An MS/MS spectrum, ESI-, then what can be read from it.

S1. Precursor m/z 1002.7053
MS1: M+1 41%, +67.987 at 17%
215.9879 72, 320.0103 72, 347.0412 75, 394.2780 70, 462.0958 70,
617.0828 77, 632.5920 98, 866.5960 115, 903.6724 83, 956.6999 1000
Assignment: Neutral losses: CH2O2 to 956.6999. No formula scored well. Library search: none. RT = 8.5 min Collision energy 35.

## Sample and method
Organism: Homo sapiens
Mass spectrometer: Obitrap ID-X Tribrid
Run details: time: 872 days post-mortem; material: tibial bone; decomposition stage: Skeletonised; method: HILIC, negative ESI, metabolomics; clinical group: deceased body donor
Dataset: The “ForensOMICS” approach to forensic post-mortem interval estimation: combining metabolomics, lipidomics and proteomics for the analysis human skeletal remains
